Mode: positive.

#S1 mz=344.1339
326.1231 316 C15H20NO7+
308.1126 600 C15H18NO6+
280.1170 999
262.1081 165 C14H16NO4+
195.0767 185
194.0830 161
165.0550 511 C9H9O3+
161.0692 154
148.0757 599 C9H10NO+
147.0449 272 C9H7O2+
136.0758 417 C8H10NO+
123.0439 415 C7H7O2+
119.0490 191 C8H7O+
107.0492 152 C7H7O+
ID: [M+H]+ of C15H21NO8; probably N-Fructosyl tyrosine, O=C(O)C(Cc1ccc(O)cc1)NCC1(O)OC(CO)C(O)C1O or a near isomer. Eluted at 0.4 min.
Chance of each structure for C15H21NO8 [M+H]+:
0.16 N-(1-deoxy-fructopyranos-1-yl)-tyrosine betaine, O=C(O)C(Cc1ccc(O)cc1)NCC1(O)OCC(O)C(O)C1O
0.16 N-Fructosyl tyrosine, O=C(O)C(Cc1ccc(O)cc1)NCC1(O)OC(CO)C(O)C1O
0.04 O=C(O)C(Cc1ccc(O)cc1)NCC(=O)C(O)C(O)C(O)CO
0.64 none of these

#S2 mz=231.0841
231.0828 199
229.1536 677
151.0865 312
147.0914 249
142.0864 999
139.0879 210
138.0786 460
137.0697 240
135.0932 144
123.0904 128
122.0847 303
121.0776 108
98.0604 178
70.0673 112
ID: Low-mass fragments fit 98.0604 C5H8NO+. Eluted at 0.4 min.

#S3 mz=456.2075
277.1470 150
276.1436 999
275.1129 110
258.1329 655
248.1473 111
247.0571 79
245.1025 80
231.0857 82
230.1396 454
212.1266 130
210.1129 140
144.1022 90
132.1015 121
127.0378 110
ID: C18H34NO12+; most likely C18H33NO12 as [M+H]+. No structure assigned. Eluted at 0.4 min.

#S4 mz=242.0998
237.0305 172
230.0451 39
225.1630 40
224.0906 36
219.0193 74
212.0361 41
197.1664 32
182.0757 96
181.0716 999
163.0609 80 C6H11O5+
141.1048 65
138.0656 305
135.0662 51 C5H11O4+
110.0709 31
ID: Likely pantothenic acid, CC(C)(CO)C(O)C(=O)NCCC(=O)O (C9H17NO5, [M+Na]+). This ion alone may not settle the call. Eluted at 0.6 min.

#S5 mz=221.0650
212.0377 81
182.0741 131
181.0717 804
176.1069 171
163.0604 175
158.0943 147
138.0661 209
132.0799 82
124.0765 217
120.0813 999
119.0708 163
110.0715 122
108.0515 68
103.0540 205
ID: Low-mass fragments fit 138.0661 C6H8N3O+, 119.0708 C5H11O3+, 110.0715 C5H8N3+. Eluted at 0.6 min.

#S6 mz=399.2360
399.2340 999 C17H31N6O5+ (precursor)
315.1347 123
273.0504 269
255.0360 128
223.1069 135 C9H13N5O2+•
198.1299 97
197.1287 505 C10H17N2O2+
181.0724 478 C7H9N4O2+
175.1203 210 C6H15N4O2+
158.0934 430 C6H12N3O2+
129.0667 135 C5H9N2O2+
120.0809 142 C8H10N+
116.0708 145 C5H10NO2+
115.0397 87 C5H7O3+
ID: [M+H]+ of C17H30N6O5; probably Pyroglutamylisoleucylarginine, CCC(C)C(NC(=O)C1CCC(=O)N1)C(=O)NC(CCCN=C(N)N)C(=O)O or a near isomer. Eluted at 0.7 min.
Chance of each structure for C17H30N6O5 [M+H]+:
0.15 CC(C)CC(NC(=O)C1CCC(=O)N1)C(=O)NC(CCCN=C(N)N)C(=O)O
0.07 Pyroglutamylisoleucylarginine, CCC(C)C(NC(=O)C1CCC(=O)N1)C(=O)NC(CCCN=C(N)N)C(=O)O
0.78 none of these

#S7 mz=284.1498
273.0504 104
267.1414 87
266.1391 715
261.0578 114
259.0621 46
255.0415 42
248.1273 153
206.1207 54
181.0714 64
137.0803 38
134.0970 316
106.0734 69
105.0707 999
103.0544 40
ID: Mass differences fit H2O to 266.1391. Candidate ion formulas, none certain: C14H22NO5+ (44% of fragment height). Top candidate: [M+H]+ of C14H21NO5. If C14H22NO5+: fragment formulas: 266.1391 C14H20NO4+, 134.0970 C9H12N+, 105.0707 C8H9+. Eluted at 0.7 min.

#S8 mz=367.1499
365.1045 365
332.1155 158
281.1488 248
229.0984 335 C13H13N2O2+
218.0663 180 C8H12NO6+
203.0534 486
188.0703 999 C11H10NO2+
185.0419 241
181.0707 409 C6H13O6+
156.0815 285 C11H10N+
146.0611 735 C9H8NO+
144.0795 321
132.0812 174 C9H10N+
130.0654 296 C9H8N+
ID: Tentatively 1-beta-D-Glucopyranosyl-L-tryptophan, NC(Cc1cn(C2OC(CO)C(O)C(O)C2O)c2ccccc12)C(=O)O (C17H22N2O7, [M+H]+). Class: Nucleoside and nucleotide analogues. Eluted at 0.7 min.
Chance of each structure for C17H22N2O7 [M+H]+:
0.67 1-beta-D-Glucopyranosyl-L-tryptophan, NC(Cc1cn(C2OC(CO)C(O)C(O)C2O)c2ccccc12)C(=O)O
0.09 Tryptophan 2-C-mannoside, NC(Cc1c(C2OC(CO)C(O)C(O)C2O)[nH]c2ccccc12)C(=O)O
0.24 none of these

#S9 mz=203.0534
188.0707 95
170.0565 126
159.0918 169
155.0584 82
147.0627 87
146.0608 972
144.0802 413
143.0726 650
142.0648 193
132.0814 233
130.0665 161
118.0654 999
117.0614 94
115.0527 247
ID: Low-mass fragments fit 170.0565 C6H8N3O3+. Eluted at 0.8 min.

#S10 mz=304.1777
304.1776 215 C15H22N5O2+ (precursor)
287.1504 53 C15H19N4O2+
246.1312 117
245.1284 999 C14H17N2O2+
218.1397 69
217.1342 620 C13H17N2O+
200.1085 197 C13H14NO+
175.0874 88 C10H11N2O+
172.1129 74 C12H14N+
147.0427 45
130.0650 65 C9H8N+
120.0810 198 C8H10N+
98.0599 160 C5H8NO+
91.0572 55
ID: [M+H]+ of C15H21N5O2; probably N=C(N)NCCCC1NC(=O)C(Cc2ccccc2)NC1=O or a near isomer. Eluted at 0.9 min.
Chance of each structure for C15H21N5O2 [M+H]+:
0.74 N=C(N)NCCCC1NC(=O)C(Cc2ccccc2)NC1=O
0.26 none of these

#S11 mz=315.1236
173.1295 56
150.0625 120
149.0597 999 C9H9O2+
116.0767 41
105.0337 268 C7H5O+
ID: [M+H]+ of C18H18O5; probably Diethylene glycol dibenzoate, O=C(OCCOCCOC(=O)c1ccccc1)c1ccccc1 or a near isomer. Eluted at 0.9 min.
Chance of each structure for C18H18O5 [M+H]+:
0.42 Diethylene glycol dibenzoate, O=C(OCCOCCOC(=O)c1ccccc1)c1ccccc1
0.58 none of these

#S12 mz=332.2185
150.0626 114
149.0599 999 C9H9O2+
105.0330 113 C7H5O+
86.0999 33
ID: Best ion formula, uncertain: C15H30N3O5+. This spectrum alone may not be enough to confirm it. Eluted at 1.0 min.
Chance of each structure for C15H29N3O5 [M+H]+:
0.11 Ser-Leu-Leu, CC(C)CC(NC(=O)C(CC(C)C)NC(=O)C(N)CO)C(=O)O
0.03 Ser-Ile-Leu, CCC(C)C(NC(=O)C(N)CO)C(=O)NC(CC(C)C)C(=O)O
0.03 Ser-Leu-Ile, CCC(C)C(NC(=O)C(CC(C)C)NC(=O)C(N)CO)C(=O)O
0.03 Ser-Ile-Ile, CCC(C)C(NC(=O)C(NC(=O)C(N)CO)C(C)CC)C(=O)O
0.80 none of these

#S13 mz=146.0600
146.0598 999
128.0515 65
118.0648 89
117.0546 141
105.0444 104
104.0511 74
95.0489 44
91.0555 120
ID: Composition C9H8NO+; not identified further. Eluted at 1.0 min.

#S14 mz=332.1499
150.0634 140
149.0598 999 C9H9O2+
105.0351 200
85.0288 33
ID: [M+NH4]+ of C18H18O5; probably Diethylene glycol dibenzoate, O=C(OCCOCCOC(=O)c1ccccc1)c1ccccc1 or a near isomer. Eluted at 1.2 min.
Chance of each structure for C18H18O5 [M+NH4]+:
0.49 Diethylene glycol dibenzoate, O=C(OCCOCCOC(=O)c1ccccc1)c1ccccc1
0.51 none of these

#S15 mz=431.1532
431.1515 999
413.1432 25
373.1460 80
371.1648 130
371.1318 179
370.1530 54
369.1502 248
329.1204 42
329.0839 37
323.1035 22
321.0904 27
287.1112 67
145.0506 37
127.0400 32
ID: Composition C17H28NaO11+; not identified further. This scan alone may not settle the call. Eluted at 3.0 min.

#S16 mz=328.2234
229.1550 999 C11H21N2O3+
183.1483 68
183.1152 97
149.0610 188 C9H9O2+
139.0399 116 C7H7O3+
137.0830 73
136.0760 464 C8H10NO+
127.0391 80 C6H7O3+
120.0798 114
119.0508 184
116.0698 66
105.0347 98 C7H5O+
91.0552 76 C7H7+
70.0674 194
ID: C16H30N3O4+; most likely C16H29N3O4 as [M+H]+. No structure assigned. This scan alone may not settle the call. Eluted at 3.0 min.

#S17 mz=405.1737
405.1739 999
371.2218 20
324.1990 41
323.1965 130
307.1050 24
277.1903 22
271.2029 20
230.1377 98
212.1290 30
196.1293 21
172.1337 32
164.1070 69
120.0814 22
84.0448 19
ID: Low-mass fragments fit 172.1337 C9H18NO2+, 120.0814 C8H10N+, 84.0448 C4H6NO+. Eluted at 3.2 min.

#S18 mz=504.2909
420.2485 210
343.2216 177
335.1934 127
325.2134 448 C17H29N2O4+
307.1962 125
305.1865 188
279.2051 134
277.1923 287 C16H25N2O2+
248.1498 379 C11H22NO5+
231.1434 197
230.1389 999 C11H20NO4+
212.1283 378 C11H18NO3+
203.1042 131
116.0704 124 C5H10NO2+
ID: C23H42N3O9+; most likely C23H41N3O9 as [M+H]+. No structure assigned. Eluted at 3.3 min.
Chance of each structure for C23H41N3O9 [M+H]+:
0.12 CC(C)CC(NCC(=O)C(O)C(O)C(O)CO)C(=O)NC(CC(C)C)C(=O)N1CCCC1C(=O)O (in silico)
0.88 none of these

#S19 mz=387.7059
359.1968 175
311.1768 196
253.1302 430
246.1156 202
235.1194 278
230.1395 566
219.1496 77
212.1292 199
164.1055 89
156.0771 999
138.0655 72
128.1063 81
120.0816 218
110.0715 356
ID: Low-mass fragments fit 156.0771 C6H10N3O2+, 120.0816 C8H10N+, 110.0715 C5H8N3+. Eluted at 3.4 min.

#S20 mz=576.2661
395.1921 132 C18H27N4O6+
378.2033 257 C19H28N3O5+
367.1961 363
297.1262 126
296.1236 624 C13H18N3O5+
278.1124 421
268.1274 102
250.1190 116 C12H16N3O3+
197.1285 260 C10H17N2O2+
170.1352 118
169.1345 999 C9H17N2O+
136.0763 92 C8H10NO+
123.0452 89 C7H7O2+
70.0668 104
ID: C27H38N5O9+; most likely C27H37N5O9 as [M+H]+. No structure assigned. Eluted at 3.4 min.
Chance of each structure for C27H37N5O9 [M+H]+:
0.11 CC(C)C(NC(=O)C1CCCN1C(=O)C(CO)NC(=O)C1CCC(=O)N1)C(=O)NC(Cc1ccc(O)cc1)C(=O)O (in silico)
0.89 none of these

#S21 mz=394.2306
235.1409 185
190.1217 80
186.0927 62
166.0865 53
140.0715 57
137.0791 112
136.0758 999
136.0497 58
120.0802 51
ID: Low-mass fragments fit 140.0715 C7H10NO2+, 136.0758 C8H10NO+. Eluted at 3.6 min.

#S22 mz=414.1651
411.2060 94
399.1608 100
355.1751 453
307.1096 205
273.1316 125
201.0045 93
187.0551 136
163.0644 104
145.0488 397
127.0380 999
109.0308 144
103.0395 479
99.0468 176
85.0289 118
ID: Low-mass fragments fit 103.0395 C4H7O3+, 85.0289 C4H5O2+. Eluted at 3.9 min.

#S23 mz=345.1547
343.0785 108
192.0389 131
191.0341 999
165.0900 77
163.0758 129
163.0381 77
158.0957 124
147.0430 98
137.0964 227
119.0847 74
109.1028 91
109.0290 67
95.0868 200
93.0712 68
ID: Low-mass fragments fit 137.0964 C9H13O+, 109.0290 C6H5O2+. Eluted at 4.0 min.

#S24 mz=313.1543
252.1189 55
189.0538 55
166.0820 80
154.0885 50
153.0191 133
149.0606 999 C9H9O2+
121.0835 102
120.0806 791 C8H10N+
105.0685 50
105.0337 222 C7H5O+
103.0558 112
ID: [M+H]+ of C18H20N2O3; a weak lead is Phe-Phe, NC(Cc1ccccc1)C(=O)NC(Cc1ccccc1)C(=O)O or something close to it. Eluted at 4.2 min.
Chance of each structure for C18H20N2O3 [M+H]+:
0.63 Phe-Phe, NC(Cc1ccccc1)C(=O)NC(Cc1ccccc1)C(=O)O
0.04 NC(Cc1ccccc1)C(=O)NCCOC(=O)c1ccccc1 (in silico)
0.33 none of these

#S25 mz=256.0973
229.1097 37
228.1021 254 C14H14NO2+
211.0944 33
210.0902 283
183.1020 145
182.0967 999 C13H12N+
181.0873 117
180.0815 260 C13H10N+
167.0733 284 C12H9N+•
166.0735 72
165.0709 324 C13H9+
129.0745 36
115.0552 93 C9H7+
105.0705 43 C8H9+
ID: Tentatively O=Cc1ccc2n1C(Cc1ccccc1)C(=O)OC2 (C15H13NO3, [M+H]+). Eluted at 4.5 min.
Chance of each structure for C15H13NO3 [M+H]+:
0.63 O=Cc1ccc2n1C(Cc1ccccc1)C(=O)OC2
0.04 O=C(O)Cc1cc2c([nH]1)C(=O)c1ccccc1CC2
0.33 none of these

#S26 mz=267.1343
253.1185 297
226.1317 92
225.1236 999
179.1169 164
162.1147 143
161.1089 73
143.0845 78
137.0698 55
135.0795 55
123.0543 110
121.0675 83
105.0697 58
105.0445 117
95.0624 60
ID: Mass differences fit C2H2O to 225.1236. Low-mass fragments fit 105.0697 C8H9+, 105.0445 C6H5N2+. Candidate ion formulas, none certain: C13H19N2O4+ (48% of fragment height). Eluted at 4.5 min.

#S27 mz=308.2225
308.2222 999 C18H30NO3+ (precursor)
291.2144 124
290.2120 650 C18H28NO2+
263.0794 17
262.2167 110 C17H28NO+
192.1376 38
180.1367 21
179.1321 102
178.1236 20
176.1087 21
137.0819 22
136.0765 76 C8H10NO+
123.0663 29
122.0605 55 C7H8NO+
ID: Best ion formula, uncertain: C18H30NO3+. This spectrum alone may not be enough to confirm it. Eluted at 4.7 min.

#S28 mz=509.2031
491.1902 34
390.1437 27
387.2039 45
364.1559 51
363.1533 178
362.1504 999 C21H20N3O3+
310.0899 176
309.0876 877 C17H13N2O4+
292.0823 60
291.0768 200 C17H11N2O3+
282.0961 71
281.0927 344 C16H13N2O3+
264.0863 91
263.0827 478 C16H11N2O2+
ID: C26H29N4O7+; most likely C26H28N4O7 as [M+H]+. No structure assigned. Eluted at 5.2 min.
Chance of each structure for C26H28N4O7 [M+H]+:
0.11 CC(C)C(NC(=O)CN1C(=O)c2ccccc2N2C(=O)c3ccccc3C12)C(=O)NC(C(=O)O)C(C)O (in silico)
0.03 CC(C)C(NC(=O)c1cc2c([nH]c3ccccc32)c(-c2ccc(CO)o2)n1)C(=O)NC(C(=O)O)C(C)O (in silico)
0.86 none of these

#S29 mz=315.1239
298.2745 109
280.2626 85
150.0623 106
149.0598 999 C9H9O2+
149.0119 42
105.0341 350 C7H5O+
ID: [M+H]+ of C18H18O5; probably Diethylene glycol dibenzoate, O=C(OCCOCCOC(=O)c1ccccc1)c1ccccc1 or a near isomer. Eluted at 5.4 min.
Chance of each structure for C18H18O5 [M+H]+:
0.42 Diethylene glycol dibenzoate, O=C(OCCOCCOC(=O)c1ccccc1)c1ccccc1
0.58 none of these

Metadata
Source given for the study: food metagenome
Mass spectrometer: maXis
Study design: Untargeted LC-MS/MS metabolomics of a plate of diverse complex food samples from the Global FoodOmics project. Each run is a different food item extracted with ethanol; no treatment comparison is designed.
Preparation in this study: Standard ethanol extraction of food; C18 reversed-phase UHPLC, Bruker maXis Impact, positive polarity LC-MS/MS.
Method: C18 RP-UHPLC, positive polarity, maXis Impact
Material: food
Extract: ethanol
Dataset: GFOP - Food - Plate9 complex
